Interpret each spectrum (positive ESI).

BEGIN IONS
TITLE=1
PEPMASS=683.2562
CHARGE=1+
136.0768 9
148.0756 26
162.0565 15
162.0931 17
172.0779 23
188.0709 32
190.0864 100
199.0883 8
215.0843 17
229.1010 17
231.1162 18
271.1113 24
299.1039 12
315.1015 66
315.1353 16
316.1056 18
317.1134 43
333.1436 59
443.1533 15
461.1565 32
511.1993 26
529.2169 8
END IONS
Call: Low-mass fragments fit 136.0768 C8H10NO+. RT = 216 s

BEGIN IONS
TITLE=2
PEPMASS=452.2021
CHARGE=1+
57.0317 5
57.0342 21 C3H5O+
64.8878 5
66.9218 4
75.0447 30 C3H7O2+
93.0544 54 C3H9O3+
116.0165 5
117.9980 6
132.0458 22
138.1460 7
184.0748 9 C12H10NO+
256.7226 5
279.7079 5
280.1898 100 C16H26NO3+
281.1968 11 C16H27NO3+•
343.1315 8
361.1426 6
389.1096 12
END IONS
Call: Likely formula C21H26N2O8 ([M+NH4]+, ion C21H30N3O8+). Likely class: Benzene and substituted derivatives. This scan alone may not settle the call. Confidence 0.88. RT = 173 s.
Structure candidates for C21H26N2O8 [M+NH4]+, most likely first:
  O=C(Nc1ccc(Cc2ccc(NC(=O)OCC(O)CO)cc2)cc1)OCC(O)CO (in silico) 0.17
  O=C(Nc1ccc(Cc2ccc(NC(=O)OC(CO)CO)cc2)cc1)OC(CO)CO 0.05
  none of these 0.78

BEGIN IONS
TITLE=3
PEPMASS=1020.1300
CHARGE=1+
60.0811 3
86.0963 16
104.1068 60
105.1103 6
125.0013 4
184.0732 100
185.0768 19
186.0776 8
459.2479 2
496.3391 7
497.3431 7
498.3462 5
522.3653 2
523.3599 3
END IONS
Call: Low-mass fragments fit 104.1068 C5H14NO+, 86.0963 C5H12N+. RT = 308 s

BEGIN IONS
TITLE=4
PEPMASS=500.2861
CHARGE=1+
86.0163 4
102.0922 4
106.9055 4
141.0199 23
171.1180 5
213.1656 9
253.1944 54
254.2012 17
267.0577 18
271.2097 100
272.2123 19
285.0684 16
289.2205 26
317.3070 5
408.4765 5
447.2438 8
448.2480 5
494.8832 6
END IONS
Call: The ion is C25H42NO9+. RT = 193 s

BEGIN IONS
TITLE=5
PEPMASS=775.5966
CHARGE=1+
60.0811 2
86.0964 10 C5H12N+
124.9999 4 C2H6O4P+
184.0733 100 C5H15NO4P+
185.0769 11
186.0778 3
END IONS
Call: Tentatively the lipid PC 34:2 (C42H80NO8P, [M+NH4]+). This ion alone may not settle the call. Confidence 0.52. RT = 323 s

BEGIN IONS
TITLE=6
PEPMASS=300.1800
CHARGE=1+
72.0810 80 C4H10N+
81.0700 33 C6H9+
83.0499 24 C5H7O+
102.0913 61 C5H12NO+
103.0950 5
112.1000 6
118.0862 37 C5H12NO2+
123.1182 38
124.1133 6
163.1116 27 C11H15O+
201.1384 10
202.1094 17
227.1201 7
240.0912 6
241.0996 6
241.1669 40
255.1165 100
256.0997 51
283.1131 7
284.0919 6
298.1691 7
300.1820 7 C15H26NO5+ precursor
END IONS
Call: The ion is C15H26NO5+. Confidence 0.98. RT = 167 s

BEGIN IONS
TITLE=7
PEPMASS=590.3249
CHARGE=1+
86.0964 19 C5H12N+
89.0596 3
104.1069 100 C5H14NO+
105.1102 6
146.9817 15 C2H5NaO4P+
184.0731 4
531.2481 25 C27H41NaO7P+ (C3H9N lost)
532.2508 9
590.3178 4 C30H50NNaO7P+ precursor
END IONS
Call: Tentatively the lipid LPC 22:6 (C30H50NO7P, [M+Na]+). Confidence 0.69. RT = 301 s

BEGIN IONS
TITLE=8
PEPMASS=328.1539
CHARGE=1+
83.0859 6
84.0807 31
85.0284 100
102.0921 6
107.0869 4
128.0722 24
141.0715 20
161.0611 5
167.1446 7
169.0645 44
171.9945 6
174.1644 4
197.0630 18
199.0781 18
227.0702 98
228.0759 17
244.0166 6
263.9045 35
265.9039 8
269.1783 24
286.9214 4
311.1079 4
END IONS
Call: Low-mass fragments fit 102.0921 C5H12NO+, 85.0284 C4H5O2+, 84.0807 C5H10N+, 83.0859 C6H11+. RT = 233 s

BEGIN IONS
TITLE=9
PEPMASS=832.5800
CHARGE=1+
57.0706 3
67.0549 3
71.0734 3
71.0863 3
81.0699 5 C6H9+
85.1020 3
86.0964 51 C5H12N+
91.0549 3
95.0856 5 C7H11+
104.1068 10 C5H14NO+
125.0001 5
146.9818 62 C2H5NaO4P+
184.0504 3
184.0733 100
185.0771 7
649.5144 10
650.6100 5
651.5341 3
END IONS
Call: Best ion formula, uncertain: C46H84NNaO8P+. Likely class: Glycerophospholipids. Confidence 0.81. RT = 314 s

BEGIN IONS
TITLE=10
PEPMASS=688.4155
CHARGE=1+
60.0816 3
86.0964 24 C5H12N+
104.1069 14 C5H14NO+
125.0012 5
146.9838 9 C4H4O4P+
184.0733 100
185.0796 3
487.2846 2
505.3515 7
506.3640 3
629.3564 4
END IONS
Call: Best ion formula, uncertain: C33H64NNaO10P+. Likely class: Glycerophospholipids. Confidence 0.65. RT = 319 s

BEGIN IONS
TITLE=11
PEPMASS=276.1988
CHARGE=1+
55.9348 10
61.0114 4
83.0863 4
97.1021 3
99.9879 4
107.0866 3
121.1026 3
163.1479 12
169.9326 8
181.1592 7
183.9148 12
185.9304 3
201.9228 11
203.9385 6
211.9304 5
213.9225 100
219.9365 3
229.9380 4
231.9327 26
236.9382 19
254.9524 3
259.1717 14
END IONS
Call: Neutral losses: NH3 to 259.1717. RT = 237 s

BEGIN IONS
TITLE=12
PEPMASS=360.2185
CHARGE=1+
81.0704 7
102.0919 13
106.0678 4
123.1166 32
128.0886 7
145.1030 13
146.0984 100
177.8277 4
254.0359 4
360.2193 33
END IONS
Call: Low-mass fragments fit 123.1166 C9H15+, 102.0919 C5H12NO+, 81.0704 C6H9+. RT = 90 s

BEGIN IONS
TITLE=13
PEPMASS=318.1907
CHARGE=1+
56.0479 4
56.0503 22 C3H6N+
70.0658 2
118.0862 100 C5H12NO2+
119.0905 4
123.1183 19
124.1121 81 C8H14N+
125.1168 4
129.9193 3
130.8981 4
144.1027 3
201.2531 3
234.8781 4
242.1382 38 C12H20NO4+ (C3H8O2 lost)
255.0563 5
318.1904 66 C15H28NO6+ precursor
END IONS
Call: Best ion formula, uncertain: C15H28NO6+. Confidence 0.51. RT = 143 s

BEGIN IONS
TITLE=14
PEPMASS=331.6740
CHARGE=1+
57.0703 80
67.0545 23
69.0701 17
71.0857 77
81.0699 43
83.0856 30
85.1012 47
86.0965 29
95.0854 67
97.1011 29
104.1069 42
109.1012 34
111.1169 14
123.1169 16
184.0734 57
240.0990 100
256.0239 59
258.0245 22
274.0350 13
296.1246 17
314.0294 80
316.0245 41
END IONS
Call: Low-mass fragments fit 123.1169 C9H15+, 111.1169 C8H15+, 109.1012 C8H13+, 104.1069 C5H14NO+, 97.1011 C7H13+, 95.0854 C7H11+, 86.0965 C5H12N+, 85.1012 C6H13+, 83.0856 C6H11+, 81.0699 C6H9+, 71.0857 C5H11+, 69.0701 C5H9+, 67.0545 C5H7+, 57.0703 C4H9+. RT = 321 s

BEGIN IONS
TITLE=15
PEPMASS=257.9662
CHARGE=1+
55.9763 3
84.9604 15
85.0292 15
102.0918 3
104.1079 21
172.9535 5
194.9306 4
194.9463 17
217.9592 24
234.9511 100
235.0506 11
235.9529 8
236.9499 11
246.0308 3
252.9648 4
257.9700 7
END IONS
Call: Likely inorganic or metal-containing ion. Confidence 0.80. RT = 96 s

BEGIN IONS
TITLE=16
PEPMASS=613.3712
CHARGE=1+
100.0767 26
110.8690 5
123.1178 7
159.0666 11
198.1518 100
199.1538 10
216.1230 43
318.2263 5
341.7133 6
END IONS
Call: Low-mass fragments fit 123.1178 C9H15+, 100.0767 C5H10NO+. RT = 155 s

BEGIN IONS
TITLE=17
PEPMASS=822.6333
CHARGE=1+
60.0811 2
86.0964 17 C5H12N+
124.9998 4 C2H6O4P+
146.9817 11
184.0733 100 C5H15NO4P+
185.0768 4
END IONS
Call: Likely the lipid PC O-40:5 (C48H88NO7P, [M+H]+). Confidence 0.89. RT = 341 s

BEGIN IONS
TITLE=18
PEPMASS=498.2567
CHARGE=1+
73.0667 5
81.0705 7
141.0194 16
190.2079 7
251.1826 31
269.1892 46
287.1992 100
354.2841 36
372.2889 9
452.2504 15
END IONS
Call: Neutral losses: CH2O2 to 452.2504. Low-mass fragments fit 81.0705 C6H9+. RT = 202 s

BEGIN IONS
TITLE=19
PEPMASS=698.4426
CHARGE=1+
57.0706 4
67.0545 5 C5H7+
71.0737 3
81.0707 3
83.0863 3
86.0964 58 C5H12N+
87.1004 3
95.0863 3
109.1011 5 C8H13+
124.9997 5
146.9817 50 C2H5NaO4P+
165.0932 4
184.0504 3
184.0733 100
493.3994 3
515.3705 60
516.3734 24
517.3836 5
639.3617 25 C32H57NaO9P+ (C3H9N lost)
640.3667 10
641.3809 3
698.4327 6 C35H66NNaO9P+ precursor
END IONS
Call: Best ion formula, uncertain: C35H66NNaO9P+. Confidence 0.47. RT = 331 s

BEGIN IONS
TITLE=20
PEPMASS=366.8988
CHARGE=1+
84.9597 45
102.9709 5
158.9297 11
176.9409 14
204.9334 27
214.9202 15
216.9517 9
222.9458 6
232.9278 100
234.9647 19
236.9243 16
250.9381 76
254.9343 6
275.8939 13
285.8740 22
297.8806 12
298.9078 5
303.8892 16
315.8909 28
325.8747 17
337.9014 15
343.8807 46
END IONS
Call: Likely inorganic or metal-containing ion. Confidence 0.80. RT = 12 s

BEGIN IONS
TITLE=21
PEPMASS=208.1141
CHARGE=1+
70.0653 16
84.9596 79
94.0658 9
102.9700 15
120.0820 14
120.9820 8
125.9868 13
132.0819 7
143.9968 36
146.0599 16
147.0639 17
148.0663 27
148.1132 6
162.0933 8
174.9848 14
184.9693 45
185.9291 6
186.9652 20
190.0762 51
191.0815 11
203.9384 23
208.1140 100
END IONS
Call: Low-mass fragments fit 70.0653 C4H8N+. RT = 39 s

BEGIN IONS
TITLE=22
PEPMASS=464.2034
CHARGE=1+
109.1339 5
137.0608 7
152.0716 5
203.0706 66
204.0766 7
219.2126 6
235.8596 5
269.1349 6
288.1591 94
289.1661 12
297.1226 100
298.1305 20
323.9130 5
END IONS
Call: Low-mass fragments fit 152.0716 C8H10NO2+, 137.0608 C8H9O2+. Formula candidates: C25H31NNaO6+ (83% of fragment height); C22H30N3O8+ (83% of fragment height). RT = 190 s

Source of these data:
Organism: Homo sapiens
Mass spectrometer: Q Exactive
Preparation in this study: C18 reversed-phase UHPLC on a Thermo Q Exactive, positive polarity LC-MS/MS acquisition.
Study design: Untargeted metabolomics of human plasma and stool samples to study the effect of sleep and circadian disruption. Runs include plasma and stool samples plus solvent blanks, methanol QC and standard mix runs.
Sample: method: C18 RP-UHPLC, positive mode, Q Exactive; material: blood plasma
Title: ONR HumanStudy
Tags: Sleep
Repository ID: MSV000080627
